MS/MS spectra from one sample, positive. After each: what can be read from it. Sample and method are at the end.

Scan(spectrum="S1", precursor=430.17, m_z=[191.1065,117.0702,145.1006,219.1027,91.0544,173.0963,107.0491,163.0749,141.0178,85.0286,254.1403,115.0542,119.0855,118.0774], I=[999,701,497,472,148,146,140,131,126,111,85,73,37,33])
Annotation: By mass alone: 117.0702 C9H9+, 115.0542 C9H7+, 107.0491 C7H7O+, 91.0544 C7H7+, 85.0286 C4H5O2+. tR 8.9 min.

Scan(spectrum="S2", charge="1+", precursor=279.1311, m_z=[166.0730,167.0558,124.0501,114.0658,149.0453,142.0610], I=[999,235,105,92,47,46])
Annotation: By mass alone: 114.0658 C4H8N3O+. tR 9.0 min.

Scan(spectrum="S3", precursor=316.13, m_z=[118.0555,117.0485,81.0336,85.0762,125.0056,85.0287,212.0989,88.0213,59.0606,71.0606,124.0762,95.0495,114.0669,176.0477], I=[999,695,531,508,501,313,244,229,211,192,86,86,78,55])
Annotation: By mass alone: 95.0495 C6H7O+, 85.0762 C4H9N2+, 85.0287 C4H5O2+, 81.0336 C5H5O+, 71.0606 C3H7N2+, 59.0606 C2H7N2+. tR 8.8 min.

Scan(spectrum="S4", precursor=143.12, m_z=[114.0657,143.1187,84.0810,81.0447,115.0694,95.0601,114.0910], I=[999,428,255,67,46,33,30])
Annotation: By mass alone: 84.0810 C5H10N+. Possible markers: 84.0810 (lysine or pipecolate immonium). tR 9.0 min.

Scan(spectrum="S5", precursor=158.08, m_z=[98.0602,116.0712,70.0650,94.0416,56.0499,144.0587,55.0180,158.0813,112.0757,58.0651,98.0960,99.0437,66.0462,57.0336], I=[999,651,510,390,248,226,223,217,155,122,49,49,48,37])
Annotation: By mass alone: 112.0757 C6H10NO+, 98.0602 C5H8NO+, 70.0650 C4H8N+, 58.0651 C3H8N+, 56.0499 C3H6N+, 55.0180 C3H3O+. Possible markers: 70.0650 (proline immonium). tR 9.1 min.

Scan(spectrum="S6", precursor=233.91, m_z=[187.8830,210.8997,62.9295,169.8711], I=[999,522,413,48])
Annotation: Likely inorganic or metal-containing ion. tR 9.1 min.

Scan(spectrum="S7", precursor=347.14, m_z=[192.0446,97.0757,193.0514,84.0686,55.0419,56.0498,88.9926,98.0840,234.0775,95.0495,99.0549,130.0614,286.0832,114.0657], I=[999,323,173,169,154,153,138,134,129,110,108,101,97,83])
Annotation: By mass alone: 99.0549 C4H7N2O+, 97.0757 C5H9N2+, 95.0495 C6H7O+, 56.0498 C3H6N+. tR 9.1 min.

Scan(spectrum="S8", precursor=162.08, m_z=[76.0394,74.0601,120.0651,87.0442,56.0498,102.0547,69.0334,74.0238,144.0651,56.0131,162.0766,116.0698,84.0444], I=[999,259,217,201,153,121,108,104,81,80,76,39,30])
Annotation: By mass alone: 56.0498 C3H6N+. tR 9.1 min.

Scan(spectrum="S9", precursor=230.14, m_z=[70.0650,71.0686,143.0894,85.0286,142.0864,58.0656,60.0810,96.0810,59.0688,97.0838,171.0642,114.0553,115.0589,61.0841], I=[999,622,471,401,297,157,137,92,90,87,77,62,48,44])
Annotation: By mass alone: 142.0864 C7H12NO2+, 114.0553 C5H8NO2+, 96.0810 C6H10N+, 85.0286 C4H5O2+, 70.0650 C4H8N+, 60.0810 C3H10N+, 58.0656 C3H8N+. Possible markers: 85.0286 (the acylcarnitine marker), 70.0650 (proline immonium). tR 8.7 min.

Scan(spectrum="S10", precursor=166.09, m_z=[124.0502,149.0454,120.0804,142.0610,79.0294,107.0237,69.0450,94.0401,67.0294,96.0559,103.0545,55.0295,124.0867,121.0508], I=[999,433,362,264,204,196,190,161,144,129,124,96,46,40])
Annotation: No confident match or formula. tR 9.0 min.

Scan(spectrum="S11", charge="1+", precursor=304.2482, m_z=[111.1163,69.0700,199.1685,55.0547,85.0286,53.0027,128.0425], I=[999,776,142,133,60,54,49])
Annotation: By mass alone: 85.0286 C4H5O2+, 69.0700 C5H9+. tR 8.8 min.

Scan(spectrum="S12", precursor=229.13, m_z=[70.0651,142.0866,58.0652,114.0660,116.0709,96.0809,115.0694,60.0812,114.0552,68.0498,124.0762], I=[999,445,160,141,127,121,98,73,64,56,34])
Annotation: By mass alone: 142.0866 C7H12NO2+, 116.0709 C5H10NO2+, 114.0660 C4H8N3O+, 114.0552 C5H8NO2+, 96.0809 C6H10N+, 70.0651 C4H8N+, 68.0498 C4H6N+, 60.0812 C3H10N+, 58.0652 C3H8N+. Possible markers: 70.0651 (proline immonium). tR 9.1 min.

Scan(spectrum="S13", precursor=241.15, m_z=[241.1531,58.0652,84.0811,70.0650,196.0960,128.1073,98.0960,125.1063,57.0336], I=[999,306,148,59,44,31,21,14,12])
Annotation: By mass alone: 98.0960 C6H12N+, 84.0811 C5H10N+, 70.0650 C4H8N+, 58.0652 C3H8N+. Possible markers: 84.0811 (lysine or pipecolate immonium), 70.0650 (proline immonium). tR 9.2 min.

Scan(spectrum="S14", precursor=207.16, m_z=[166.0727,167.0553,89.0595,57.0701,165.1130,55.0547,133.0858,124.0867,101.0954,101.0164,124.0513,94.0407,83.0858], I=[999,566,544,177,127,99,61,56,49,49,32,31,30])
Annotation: By mass alone: 165.1130 C8H13N4+, 133.0858 C6H13O3+, 124.0867 C6H10N3+, 89.0595 C4H9O2+, 57.0701 C4H9+. Possible markers: 89.0595 (polyethylene glycol unit). tR 8.8 min.

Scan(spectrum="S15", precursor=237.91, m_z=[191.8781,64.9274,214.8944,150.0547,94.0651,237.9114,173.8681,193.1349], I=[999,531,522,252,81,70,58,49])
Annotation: Likely inorganic or metal-containing ion. tR 8.8 min.

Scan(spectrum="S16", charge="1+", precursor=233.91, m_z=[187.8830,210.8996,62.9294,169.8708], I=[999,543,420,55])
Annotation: Likely inorganic or metal-containing ion. tR 8.8 min.

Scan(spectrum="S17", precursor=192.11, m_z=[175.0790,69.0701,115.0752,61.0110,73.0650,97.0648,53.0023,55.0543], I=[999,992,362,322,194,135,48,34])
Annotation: By mass alone: 115.0752 C6H11O2+, 97.0648 C6H9O+, 73.0650 C4H9O+, 69.0701 C5H9+. tR 8.9 min.

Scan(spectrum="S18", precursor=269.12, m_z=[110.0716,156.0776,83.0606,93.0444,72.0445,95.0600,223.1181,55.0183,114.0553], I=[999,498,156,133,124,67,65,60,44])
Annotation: By mass alone: 110.0716 C5H8N3+, 95.0600 C5H7N2+, 55.0183 C3H3O+. Possible markers: 110.0716 (histidine immonium). tR 8.7 min.

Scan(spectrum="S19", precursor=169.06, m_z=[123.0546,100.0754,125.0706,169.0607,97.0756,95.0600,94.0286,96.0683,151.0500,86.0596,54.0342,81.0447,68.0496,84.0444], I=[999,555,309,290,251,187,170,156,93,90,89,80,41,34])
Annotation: By mass alone: 125.0706 C6H9N2O+, 100.0754 C5H10NO+, 97.0756 C5H9N2+, 95.0600 C5H7N2+, 94.0286 C5H4NO+, 86.0596 C4H8NO+, 81.0447 C4H5N2+, 54.0342 C3H4N+. tR 8.7 min.

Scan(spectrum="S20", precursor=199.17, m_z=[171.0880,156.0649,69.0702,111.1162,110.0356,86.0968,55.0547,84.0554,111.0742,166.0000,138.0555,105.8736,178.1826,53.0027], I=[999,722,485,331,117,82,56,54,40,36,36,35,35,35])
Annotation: By mass alone: 69.0702 C5H9+, 55.0547 C4H7+. tR 8.9 min.

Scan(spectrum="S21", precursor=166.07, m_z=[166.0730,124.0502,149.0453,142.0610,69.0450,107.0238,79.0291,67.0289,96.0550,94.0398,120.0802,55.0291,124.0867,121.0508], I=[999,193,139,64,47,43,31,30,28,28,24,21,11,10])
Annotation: By mass alone: 124.0502 C5H6N3O+, 69.0450 C3H5N2+, 67.0289 C3H3N2+, 55.0291 C2H3N2+. tR 9.0 min.

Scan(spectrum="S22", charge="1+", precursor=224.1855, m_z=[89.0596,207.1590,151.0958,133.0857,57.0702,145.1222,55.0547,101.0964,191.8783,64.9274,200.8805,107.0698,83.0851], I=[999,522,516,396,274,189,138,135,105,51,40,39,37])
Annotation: No confident match or formula. tR 8.8 min.

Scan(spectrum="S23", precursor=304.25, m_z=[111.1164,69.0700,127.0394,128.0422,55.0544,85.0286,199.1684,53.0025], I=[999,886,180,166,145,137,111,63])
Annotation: By mass alone: 111.1164 C8H15+, 85.0286 C4H5O2+, 69.0700 C5H9+, 55.0544 C4H7+. tR 9.1 min.

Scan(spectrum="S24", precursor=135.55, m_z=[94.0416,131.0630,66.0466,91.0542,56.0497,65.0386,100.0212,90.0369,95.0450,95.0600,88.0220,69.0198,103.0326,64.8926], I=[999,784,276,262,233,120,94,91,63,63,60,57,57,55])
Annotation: Unassigned. tR 9.3 min.

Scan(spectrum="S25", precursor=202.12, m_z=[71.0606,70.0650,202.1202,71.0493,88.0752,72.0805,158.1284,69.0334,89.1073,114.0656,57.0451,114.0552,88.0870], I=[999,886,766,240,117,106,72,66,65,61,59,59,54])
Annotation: By mass alone: 158.1284 C7H16N3O+, 114.0552 C5H8NO2+, 89.1073 C4H13N2+, 88.0870 C3H10N3+, 72.0805 C4H10N+, 71.0606 C3H7N2+, 71.0493 C4H7O+, 70.0650 C4H8N+, 69.0334 C4H5O+, 57.0451 C2H5N2+. Possible markers: 70.0650 (proline immonium). tR 9.2 min.

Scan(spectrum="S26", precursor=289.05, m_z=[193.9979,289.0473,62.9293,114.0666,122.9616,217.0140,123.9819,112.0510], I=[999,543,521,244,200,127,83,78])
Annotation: No annotation. tR 8.8 min.

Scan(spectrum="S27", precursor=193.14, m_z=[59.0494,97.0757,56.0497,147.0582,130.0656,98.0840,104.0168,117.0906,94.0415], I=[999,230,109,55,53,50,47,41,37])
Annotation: No confident match or formula. tR 9.1 min.

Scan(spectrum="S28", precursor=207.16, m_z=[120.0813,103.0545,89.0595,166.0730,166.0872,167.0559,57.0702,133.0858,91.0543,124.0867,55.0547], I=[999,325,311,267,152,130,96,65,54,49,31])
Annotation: By mass alone: 133.0858 C6H13O3+, 89.0595 C4H9O2+, 57.0702 C4H9+. Possible markers: 89.0595 (polyethylene glycol unit). tR 9.1 min.

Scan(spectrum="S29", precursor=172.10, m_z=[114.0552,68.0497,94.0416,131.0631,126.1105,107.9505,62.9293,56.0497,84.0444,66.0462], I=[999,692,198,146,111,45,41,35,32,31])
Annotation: No annotation. tR 9.2 min.

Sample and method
Species: Homo sapiens
Acquired on: Q Exactive
Preparation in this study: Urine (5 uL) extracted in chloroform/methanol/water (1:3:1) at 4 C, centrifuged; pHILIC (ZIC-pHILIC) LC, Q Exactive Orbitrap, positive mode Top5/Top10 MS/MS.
Sample metadata: material: urine; smoking: ExSmoker; method: pHILIC, Q Exactive, positive mode MS/MS; clinical group: resistant hypertension patients; extract: chloroform/methanol/water (1:3:1)
Data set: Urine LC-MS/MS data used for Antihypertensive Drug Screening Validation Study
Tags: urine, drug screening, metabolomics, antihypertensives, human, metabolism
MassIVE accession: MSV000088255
